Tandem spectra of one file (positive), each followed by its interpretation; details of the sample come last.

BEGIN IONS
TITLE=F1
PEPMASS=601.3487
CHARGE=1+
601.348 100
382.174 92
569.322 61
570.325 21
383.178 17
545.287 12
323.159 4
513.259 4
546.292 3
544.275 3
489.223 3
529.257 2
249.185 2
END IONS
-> Losses from the precursor: CH4O to 569.322, C4H8 to 545.287. Elutes at 1289 s.

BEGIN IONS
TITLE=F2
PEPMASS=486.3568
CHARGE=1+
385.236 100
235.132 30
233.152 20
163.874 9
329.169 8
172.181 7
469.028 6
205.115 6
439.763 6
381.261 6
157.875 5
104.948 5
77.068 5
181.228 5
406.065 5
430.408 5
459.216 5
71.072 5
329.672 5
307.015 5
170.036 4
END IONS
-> Ion formula probably C30H48NO4+. Elutes at 1294 s.

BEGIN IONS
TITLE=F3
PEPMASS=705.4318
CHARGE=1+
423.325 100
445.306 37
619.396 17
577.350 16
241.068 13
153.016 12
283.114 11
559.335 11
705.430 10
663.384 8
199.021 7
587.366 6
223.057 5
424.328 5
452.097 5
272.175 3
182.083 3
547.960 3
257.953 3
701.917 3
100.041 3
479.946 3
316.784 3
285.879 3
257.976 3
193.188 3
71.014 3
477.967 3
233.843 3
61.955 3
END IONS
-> Ion formula probably C41H62NaO8+. Elutes at 1298 s.

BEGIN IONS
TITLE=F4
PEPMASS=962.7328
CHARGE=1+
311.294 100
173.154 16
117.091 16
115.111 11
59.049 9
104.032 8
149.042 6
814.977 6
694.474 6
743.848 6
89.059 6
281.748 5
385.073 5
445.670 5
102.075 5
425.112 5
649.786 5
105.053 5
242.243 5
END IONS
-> By mass alone: 173.154 C10H21O2+, 117.091 C6H13O2+, 115.111 C7H15O+, 89.059 C4H9O2+, 59.049 C3H7O+. Elutes at 1300 s.

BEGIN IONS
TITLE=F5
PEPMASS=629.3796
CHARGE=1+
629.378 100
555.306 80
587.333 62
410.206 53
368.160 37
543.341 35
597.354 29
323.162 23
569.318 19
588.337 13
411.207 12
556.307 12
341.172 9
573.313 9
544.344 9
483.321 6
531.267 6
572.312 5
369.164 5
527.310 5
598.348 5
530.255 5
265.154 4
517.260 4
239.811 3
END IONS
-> Losses from the precursor: CH4O to 597.354, C3H6 to 587.333. Elutes at 1312 s.

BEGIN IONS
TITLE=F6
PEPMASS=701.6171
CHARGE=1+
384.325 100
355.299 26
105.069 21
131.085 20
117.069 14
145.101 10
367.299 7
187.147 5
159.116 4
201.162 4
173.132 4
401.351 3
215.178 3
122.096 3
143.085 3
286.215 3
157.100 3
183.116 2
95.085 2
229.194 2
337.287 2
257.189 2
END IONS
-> [M+H]+ of C44H80N2O4; a weak lead is CCCCCCC(O)CCCCCCCCCCC(=O)NCc1cccc(CNC(=O)CCCCCCCCCCC(O)CCCCCC)c1 or something close to it. Elutes at 1321 s.
Ranked candidates for C44H80N2O4 [M+H]+: CCCCCCC(O)CCCCCCCCCCC(=O)NCc1cccc(CNC(=O)CCCCCCCCCCC(O)CCCCCC)c1: 0.52; none of these: 0.48

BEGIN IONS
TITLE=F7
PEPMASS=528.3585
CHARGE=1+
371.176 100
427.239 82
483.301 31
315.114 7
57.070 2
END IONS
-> Losses from the precursor: C2H7N to 483.301. Formula candidates: C32H51NO3P+, score 0.26. Elutes at 1326 s.

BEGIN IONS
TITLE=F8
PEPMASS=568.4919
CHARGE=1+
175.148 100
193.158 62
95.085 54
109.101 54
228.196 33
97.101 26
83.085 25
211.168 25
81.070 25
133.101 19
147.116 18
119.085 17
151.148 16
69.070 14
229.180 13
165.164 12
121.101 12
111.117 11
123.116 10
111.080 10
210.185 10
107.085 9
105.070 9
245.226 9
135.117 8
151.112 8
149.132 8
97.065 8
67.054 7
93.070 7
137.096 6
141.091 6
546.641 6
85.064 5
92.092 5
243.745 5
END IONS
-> Ion formula probably C34H66NO5+. Elutes at 1381 s.

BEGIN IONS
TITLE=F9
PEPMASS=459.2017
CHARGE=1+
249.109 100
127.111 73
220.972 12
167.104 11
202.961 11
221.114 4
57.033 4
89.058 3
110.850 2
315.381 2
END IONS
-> Ion C20H36NaO8S+, likely [M+Na]+ of C20H36O8S; structure open. Elutes at 1394 s.

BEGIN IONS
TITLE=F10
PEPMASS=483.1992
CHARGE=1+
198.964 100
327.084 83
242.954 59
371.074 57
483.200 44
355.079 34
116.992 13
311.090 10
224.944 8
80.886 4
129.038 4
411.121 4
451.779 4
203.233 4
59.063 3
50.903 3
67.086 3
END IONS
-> Formula candidates: C19H35N2O10S+, score 0.13. Elutes at 1398 s.

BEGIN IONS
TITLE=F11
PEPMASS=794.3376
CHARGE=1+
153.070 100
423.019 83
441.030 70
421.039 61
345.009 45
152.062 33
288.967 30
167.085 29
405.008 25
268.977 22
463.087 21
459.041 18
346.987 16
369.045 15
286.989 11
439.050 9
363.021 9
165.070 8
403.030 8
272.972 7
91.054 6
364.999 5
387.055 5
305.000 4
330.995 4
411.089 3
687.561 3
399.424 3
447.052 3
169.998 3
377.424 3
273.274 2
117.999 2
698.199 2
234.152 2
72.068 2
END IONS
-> By mass alone: 167.085 C13H11+, 165.070 C13H9+, 91.054 C7H7+. Elutes at 1418 s.

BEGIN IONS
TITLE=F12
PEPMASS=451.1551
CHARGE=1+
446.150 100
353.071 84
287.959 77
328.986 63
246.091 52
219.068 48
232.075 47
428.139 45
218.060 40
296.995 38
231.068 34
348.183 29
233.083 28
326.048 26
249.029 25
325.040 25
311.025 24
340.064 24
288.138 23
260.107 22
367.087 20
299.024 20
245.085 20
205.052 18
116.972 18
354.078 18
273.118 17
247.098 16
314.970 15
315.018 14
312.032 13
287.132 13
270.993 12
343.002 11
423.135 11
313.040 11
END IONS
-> Probably not a sample metabolite as such: iron adduct ion, FeC17H35N2O6S+. Elutes at 1495 s.

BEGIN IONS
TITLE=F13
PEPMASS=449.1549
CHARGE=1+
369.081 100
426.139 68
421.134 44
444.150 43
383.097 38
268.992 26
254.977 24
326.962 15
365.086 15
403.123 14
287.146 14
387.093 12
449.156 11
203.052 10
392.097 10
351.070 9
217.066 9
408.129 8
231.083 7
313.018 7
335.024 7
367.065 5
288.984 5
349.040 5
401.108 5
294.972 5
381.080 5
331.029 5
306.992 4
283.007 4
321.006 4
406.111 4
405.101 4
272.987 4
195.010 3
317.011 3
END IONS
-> Probably not a sample metabolite as such: iron adduct ion, FeC17H33N2O8+. Elutes at 1497 s.

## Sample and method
Instrument: Q Exactive
Run type: blank
Study: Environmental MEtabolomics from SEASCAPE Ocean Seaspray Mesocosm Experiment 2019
